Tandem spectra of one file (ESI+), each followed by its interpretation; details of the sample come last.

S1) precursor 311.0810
'92.050': 0.18 "C6H6N+ (*c1ccc(N)cc1)"
'108.044': 0.34 "C6H6NO+"
'127.050': 0.04
'141.053': 0.04
'154.061': 0.10 "C6H8N3O2+ (*Nc1cc(OC)nc(OC)n1)"
'155.068': 0.07
'156.011': 0.39 "C6H6NO2S+ (*S(=O)(=O)c1ccc(N)cc1)"
'156.077': 1.00 "C6H10N3O2+ (*Nc1cc(OC)nc(OC)n1)"
'157.079': 0.06
'173.058': 0.08
'218.023': 0.08 "C6H8N3O4S+ (*S(=O)(=O)Nc1cc(OC)nc(OC)n1)"
'230.079': 0.04
'245.104': 0.11 "C12H13N4O2+ (loss of H2O2S)"
'311.081': 0.21 "precursor"
Interpretation: Likely Sulfadimethoxine, COc1cc(NS(=O)(=O)c2ccc(N)cc2)nc(OC)n1 (C12H14N4O4S, [M+H]+). Likely class: Benzene and substituted derivatives. RT 4.4 min.
Structure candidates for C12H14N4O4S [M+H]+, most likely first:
  Sulfadimethoxine, COc1cc(NS(=O)(=O)c2ccc(N)cc2)nc(OC)n1 (79%)
  sulphamoprine, COc1cc(OC)nc(NS(=O)(=O)c2ccc(N)cc2)n1 (9%)
  Sulfadoxine, COc1ncnc(NS(=O)(=O)c2ccc(N)cc2)c1OC (5%)
  not listed (7%)

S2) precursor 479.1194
'129.017': 0.04 "C5H5O4+"
'201.018': 0.16
'202.023': 0.03
'203.034': 0.13 "C11H7O4+"
'235.168': 0.04
'269.081': 0.06 "C16H13O4+"
'287.091': 0.17 "C16H15O5+"
'300.063': 0.04
'315.086': 1.00 "C17H15O6+"
'316.090': 0.20
'317.093': 0.04
Interpretation: Tentative composition C22H23O12+. RT 4.5 min.

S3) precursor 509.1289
'203.034': 0.04
'229.048': 0.03
'231.028': 1.00 "C12H7O5+"
'232.033': 0.15
'233.042': 0.11
'299.092': 0.05
Interpretation: Likely formula C23H24O13 ([M+H]+, ion C23H25O13+). Likely class: Coumarins and derivatives. RT 4.6 min.

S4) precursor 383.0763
'77.040': 0.03
'105.034': 1.00 "C7H5O+"
'106.037': 0.10
'236.166': 0.10
'264.160': 0.04
'278.174': 0.05
'282.134': 0.09
'303.153': 0.06
'318.210': 0.04
'338.195': 0.37
'339.199': 0.05
'362.193': 0.03
'380.211': 0.05
Interpretation: Tentative composition C20H15O8+. RT 4.7 min.
Structure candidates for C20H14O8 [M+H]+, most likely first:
  (3,8-diacetyloxy-2-oxochromen-4-yl) benzoate, CC(=O)Oc1c(OC(=O)c2ccccc2)c2cccc(OC(C)=O)c2oc1=O (13%)
  (4,8-diacetyloxy-2-oxochromen-3-yl) benzoate, CC(=O)Oc1c(OC(=O)c2ccccc2)c(=O)oc2c(OC(C)=O)cccc12 (12%)
  (3,7-diacetyloxy-2-oxochromen-4-yl) benzoate, CC(=O)Oc1ccc2c(OC(=O)c3ccccc3)c(OC(C)=O)c(=O)oc2c1 (11%)
  (4,5-diacetyloxy-2-oxochromen-3-yl) benzoate, CC(=O)Oc1cccc2oc(=O)c(OC(=O)c3ccccc3)c(OC(C)=O)c12 (10%)
  (3,5-diacetyloxy-2-oxochromen-4-yl) benzoate, CC(=O)Oc1c(OC(=O)c2ccccc2)c2c(OC(C)=O)cccc2oc1=O (6%)
  not listed (48%)

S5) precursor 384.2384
'105.035': 0.06
'108.081': 0.05 "C7H10N+"
'135.116': 0.09 "C10H15+"
'162.128': 0.04
'180.102': 0.09 "C10H14NO2+"
'182.119': 0.04
'208.098': 0.04
'208.135': 0.03
'236.164': 0.44 "C14H22NO2+"
'237.168': 0.09
'238.180': 0.06 "C14H24NO2+"
'246.150': 0.04
'264.159': 0.46 "C15H22NO3+"
'265.162': 0.07
'282.133': 0.09 "C14H20NO5+"
'303.151': 0.05
'320.186': 0.09 "C18H26NO4+ (loss of C2H8O2)"
'338.196': 1.00 "C18H28NO5+ (loss of C2H6O)"
'339.199': 0.19
'384.239': 0.33 "precursor"
Interpretation: Tentative composition C20H34NO6+. RT 4.7 min.

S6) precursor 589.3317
'177.055': 0.01 "C10H9O3+"
'207.066': 0.01
'294.143': 0.01 "C12H21N3NaO4+"
'303.152': 0.10 "C11H24N2NaO6+"
'304.154': 0.01
'448.255': 0.01 "C22H34N5O5+"
'559.317': 0.01
'561.338': 0.03 "C26H46N6NaO6+ (loss of CO)"
'562.338': 0.01
'571.323': 0.04 "C27H44N6NaO6+ (loss of H2O)"
'572.327': 0.02
'575.286': 0.01
'577.315': 0.01
'577.822': 0.01
'586.325': 0.06
'586.824': 0.05
'587.329': 0.02
'587.828': 0.01
'589.333': 1.00
Interpretation: Tentative composition C27H46N6NaO7+. RT 4.8 min.

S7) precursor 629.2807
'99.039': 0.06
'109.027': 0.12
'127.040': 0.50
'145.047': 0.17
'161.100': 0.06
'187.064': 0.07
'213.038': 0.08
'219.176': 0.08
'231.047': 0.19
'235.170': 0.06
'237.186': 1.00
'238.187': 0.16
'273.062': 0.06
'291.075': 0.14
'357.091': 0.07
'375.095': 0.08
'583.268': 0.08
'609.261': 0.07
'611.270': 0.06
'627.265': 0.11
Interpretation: Not annotated. RT 4.8 min.

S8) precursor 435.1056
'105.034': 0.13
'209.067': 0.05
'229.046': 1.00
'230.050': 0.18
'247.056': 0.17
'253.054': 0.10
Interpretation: Composition C22H20NaO8+; not identified further. RT 5.1 min.

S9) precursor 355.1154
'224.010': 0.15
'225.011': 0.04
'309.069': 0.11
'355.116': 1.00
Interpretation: Composition C18H20NaO6+; not identified further. This ion alone may not settle the call. RT 5.6 min.

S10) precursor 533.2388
'95.013': 0.13 "C5H3O2+"
'133.064': 0.15 "C9H9O+"
'161.060': 1.00 "C10H9O2+"
'171.116': 0.13 "C13H15+"
'187.076': 0.23 "C12H11O2+"
'197.095': 0.27 "C14H13O+"
'199.110': 0.16
'205.050': 0.17 "C11H9O4+"
'213.092': 0.16
'215.107': 0.19 "C14H15O2+"
'225.090': 0.16 "C15H13O2+"
'225.129': 0.14
'227.107': 0.19 "C15H15O2+"
'243.103': 0.29
'321.187': 0.13
'341.212': 0.18 "C22H29O3+"
'349.178': 0.16 "C23H25O3+"
'367.190': 0.20 "C23H27O4+"
'369.206': 0.28 "C23H29O4+"
'370.210': 0.14
'395.185': 0.13 "C24H27O5+"
'411.214': 0.18
Interpretation: [M+H]+ of C28H36O10; a weak lead is Nomilinic acid, CC(=O)OC(CC(=O)O)C1(C)C(C(C)(C)O)CC(=O)C2(C)C1CCC1(C)C(c3ccoc3)OC(=O)C3OC312 or something close to it. RT 5.6 min.
Structure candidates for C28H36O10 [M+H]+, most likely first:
  Nomilinic acid, CC(=O)OC(CC(=O)O)C1(C)C(C(C)(C)O)CC(=O)C2(C)C1CCC1(C)C(c3ccoc3)OC(=O)C3OC312 (30%)
  CC(=O)OC(C)(C)C1C(=O)CC2(C)C(CCC3(C)C(c4ccoc4)OC(=O)C4OC432)C1(C)C(O)CC(=O)O (6%)
  CC(=O)OC1CC2C(C)(C)OC(=O)CC(O)C2(C)C2C(O)CC3(C)C(c4ccoc4)OC(=O)C4OC43C12C (5%)
  not listed (59%)

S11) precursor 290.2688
'74.059': 0.05
'88.075': 0.18 "C4H10NO+"
'118.087': 0.14
'242.248': 1.00 "C15H32NO+ (loss of CH4O2)"
'243.248': 0.09
'244.251': 0.06
'290.270': 0.37 "precursor"
Interpretation: Likely formula C16H35NO3 ([M+H]+, ion C16H36NO3+). Likely class: Organonitrogen compounds. RT 5.9 min.
Structure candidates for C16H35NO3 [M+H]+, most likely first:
  N,N-bis(2-hydroxyethyl)dodecan-1-amine oxide, CCCCCCCCCCCC[N+]([O-])(CCO)CCO (46%)
  not listed (54%)

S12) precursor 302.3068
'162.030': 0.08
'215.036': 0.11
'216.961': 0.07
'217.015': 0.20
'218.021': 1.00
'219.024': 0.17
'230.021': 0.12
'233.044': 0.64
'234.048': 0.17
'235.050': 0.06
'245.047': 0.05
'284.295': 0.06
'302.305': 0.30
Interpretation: Tentative composition C18H40NO2+. This scan alone may not settle the call. Much of the strong signal is not assigned to this ion. RT 6.5 min.

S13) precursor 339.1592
'81.071': 0.05
'95.086': 0.16 "C7H11+"
'131.050': 0.03
'137.132': 0.12 "C10H17+"
'147.043': 0.13 "C9H7O2+"
'157.029': 0.05
'175.038': 0.09 "C10H7O3+"
'185.024': 0.05
'202.026': 0.03
'203.034': 1.00 "C11H7O4+"
'204.037': 0.13
'243.065': 0.05 "C14H11O4+ (loss of C7H12)"
Interpretation: Likely 8-geranyloxypsoralen, CC(C)=CCCC(C)=CCOc1c2occc2cc2ccc(=O)oc12 or a close isomer (C21H22O4, [M+H]+). Likely class: Coumarins and derivatives. RT 7.7 min.
Structure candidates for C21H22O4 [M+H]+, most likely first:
  8-geranyloxypsoralen, CC(C)=CCCC(C)=CCOc1c2occc2cc2ccc(=O)oc12 (26%)
  CC1=C(COc2c3occc3cc3ccc(=O)oc23)CC(C)(C)CC1 (8%)
  not listed (66%)

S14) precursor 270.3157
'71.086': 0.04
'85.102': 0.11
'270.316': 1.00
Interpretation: Composition C18H40N+; not identified further. RT 7.8 min.

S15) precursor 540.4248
'102.090': 0.05
'123.117': 0.15 "C9H15+"
'283.264': 0.42
'284.264': 0.06
'300.289': 0.05 "C18H38NO2+"
'340.322': 1.00 "C21H42NO2+"
'341.327': 0.21
'342.327': 0.05
'366.338': 0.06
'540.428': 0.29 "precursor"
Interpretation: Likely formula C31H57NO6 ([M+H]+, ion C31H58NO6+). Likely class: Fatty Acyls. RT 7.9 min.
Structure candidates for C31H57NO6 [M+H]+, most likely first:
  CCCCCCCCCCCCCCCC(=O)OCCN1C(C)(C)CC(OC(=O)CCC(=O)O)CC1(C)C (in silico) (23%)
  not listed (77%)

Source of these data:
Source given for the study: food metagenome
MS platform: maXis
Study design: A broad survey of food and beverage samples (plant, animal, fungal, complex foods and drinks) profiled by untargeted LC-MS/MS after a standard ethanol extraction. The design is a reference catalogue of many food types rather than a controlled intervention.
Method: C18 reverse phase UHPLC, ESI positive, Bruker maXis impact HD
Extract: ethanol-water (19:1)
Setting: solid material, frozen
Material: Lemon_raw
Food category: food_source_plant
Study: GFOP - Food - Beverage - Data set 1
Repository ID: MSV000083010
